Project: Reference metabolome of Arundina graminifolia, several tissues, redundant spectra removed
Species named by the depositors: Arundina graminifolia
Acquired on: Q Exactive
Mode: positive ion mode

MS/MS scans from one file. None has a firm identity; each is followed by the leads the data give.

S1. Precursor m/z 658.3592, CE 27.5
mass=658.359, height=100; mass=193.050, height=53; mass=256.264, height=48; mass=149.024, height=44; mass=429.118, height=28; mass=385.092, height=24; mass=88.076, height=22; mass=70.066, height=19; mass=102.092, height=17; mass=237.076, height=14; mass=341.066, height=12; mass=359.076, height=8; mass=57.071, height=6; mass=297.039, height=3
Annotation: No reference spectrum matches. Ranked ion formulas (unconfirmed): C36H52NO10+, score 0.86. Under C36H52NO10+: fragments: 429.118 C22H21O9+, 385.092 C20H17O8+, 341.066 C18H13O7+, 297.039 C16H9O6+, 256.264 C16H34NO+, 237.076 C12H13O5+, 193.050 C10H9O4+, 149.024 C8H5O3+, 102.092 C5H12NO+, 88.076 C4H10NO+, 70.066 C4H8N+, 57.071 C4H9+.

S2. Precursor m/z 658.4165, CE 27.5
mass=81.071, height=100, ann=C6H9+; mass=335.258, height=43, ann=C21H35O3+; mass=201.112, height=41, ann=C10H17O4+; mass=79.055, height=23, ann=C6H7+; mass=461.326, height=21, ann=C28H45O5+; mass=67.055, height=20, ann=C5H7+; mass=95.086, height=17, ann=C7H11+; mass=93.071, height=14, ann=C7H9+; mass=261.222, height=11, ann=C18H29O+; mass=91.055, height=10, ann=C7H7+; mass=107.086, height=9, ann=C8H11+; mass=127.076, height=9, ann=C7H11O2+; mass=57.034, height=7, ann=C3H5O+; mass=121.102, height=7, ann=C9H13+
Annotation: Likely formula C34H56O11 ([M+NH4]+, ion C34H60NO11+). Estimated probability 0.87.

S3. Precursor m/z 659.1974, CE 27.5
mass=81.034, height=100, ann=C5H5O+; mass=91.055, height=94, ann=C7H7+; mass=127.039, height=47, ann=C6H7O3+; mass=161.060, height=44, ann=C10H9O2+; mass=117.070, height=40, ann=C9H9+; mass=109.029, height=38, ann=C6H5O2+; mass=171.044, height=32, ann=C11H7O2+; mass=189.055, height=28, ann=C11H9O3+; mass=115.055, height=24, ann=C9H7+; mass=119.049, height=21, ann=C8H7O+; mass=269.081, height=19, ann=C16H13O4+; mass=145.065, height=17, ann=C10H9O+; mass=143.049, height=17, ann=C10H7O+; mass=85.029, height=15, ann=C4H5O2+
Annotation: Ion formula probably C32H35O15+. Estimated probability 0.77.

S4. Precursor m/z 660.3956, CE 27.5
mass=463.306, height=100, ann=C27H43O6+; mass=81.071, height=36, ann=C6H9+; mass=93.071, height=28, ann=C7H9+; mass=67.055, height=27, ann=C5H7+; mass=269.175, height=24, ann=C15H25O4+; mass=91.055, height=18, ann=C7H7+; mass=107.086, height=16, ann=C8H11+; mass=79.055, height=15, ann=C6H7+; mass=95.086, height=12, ann=C7H11+; mass=445.297, height=12; mass=149.133, height=11, ann=C11H17+; mass=83.086, height=9, ann=C6H11+; mass=117.070, height=9, ann=C9H9+; mass=69.071, height=9, ann=C5H9+
Annotation: Likely formula C33H54O12 ([M+NH4]+, ion C33H58NO12+). Estimated probability 0.81.

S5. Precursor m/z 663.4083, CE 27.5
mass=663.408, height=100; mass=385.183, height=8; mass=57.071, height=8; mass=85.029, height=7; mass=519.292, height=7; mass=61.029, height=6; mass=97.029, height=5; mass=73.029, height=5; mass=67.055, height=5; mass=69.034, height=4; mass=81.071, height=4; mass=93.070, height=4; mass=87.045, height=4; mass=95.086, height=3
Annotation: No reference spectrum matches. No confident formula. By mass alone: 97.029 C5H5O2+, 95.086 C7H11+, 93.070 C7H9+, 87.045 C4H7O2+, 85.029 C4H5O2+, 81.071 C6H9+.

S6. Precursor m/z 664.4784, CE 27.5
mass=137.060, height=100, ann=C8H9O2+; mass=277.180, height=59, ann=C17H25O3+; mass=611.431, height=59, ann=C38H59O6+; mass=81.071, height=36, ann=C6H9+; mass=335.258, height=32, ann=C21H35O3+; mass=351.217, height=19, ann=C20H31O5+; mass=67.055, height=15, ann=C5H7+; mass=111.044, height=14, ann=C6H7O2+; mass=95.086, height=14, ann=C7H11+; mass=93.071, height=12, ann=C7H9+; mass=109.065, height=12, ann=C7H9O+; mass=79.055, height=11, ann=C6H7+; mass=107.086, height=9, ann=C8H11+; mass=55.055, height=8, ann=C4H7+
Annotation: Likely formula C38H62O8 ([M+NH4]+, ion C38H66NO8+). Estimated probability 0.88.

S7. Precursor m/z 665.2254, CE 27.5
mass=163.039, height=100, ann=C9H7O3+; mass=137.060, height=41, ann=C8H9O2+; mass=175.076, height=13, ann=C11H11O2+; mass=311.128, height=11, ann=C19H19O4+; mass=149.023, height=8, ann=C8H5O3+; mass=161.060, height=8, ann=C10H9O2+; mass=133.029, height=7, ann=C8H5O2+; mass=135.044, height=6, ann=C8H7O2+; mass=251.107, height=6, ann=C17H15O2+; mass=323.128, height=6, ann=C20H19O4+; mass=291.101, height=5, ann=C19H15O3+; mass=219.081, height=5, ann=C16H11O+; mass=279.102, height=5, ann=C18H15O3+; mass=187.076, height=4, ann=C12H11O2+
Annotation: Ion formula probably C35H37O13+. Estimated probability 0.68.

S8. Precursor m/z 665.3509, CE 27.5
mass=665.351, height=100, ann=C33H54NaO12+ (precursor); mass=453.210, height=15, ann=C21H34NaO9+; mass=81.071, height=7, ann=C6H9+; mass=67.055, height=5, ann=C5H7+; mass=93.071, height=4, ann=C7H9+; mass=61.029, height=4, ann=C2H5O2+; mass=85.029, height=4, ann=C4H5O2+; mass=97.029, height=4, ann=C5H5O2+; mass=73.029, height=3, ann=C3H5O2+; mass=107.086, height=3, ann=C8H11+; mass=69.034, height=3, ann=C4H5O+; mass=91.040, height=3, ann=C3H7O3+; mass=79.055, height=3, ann=C6H7+; mass=91.055, height=2, ann=C7H7+
Annotation: Likely formula C33H54O12 ([M+Na]+, ion C33H54NaO12+). Estimated probability 0.78.
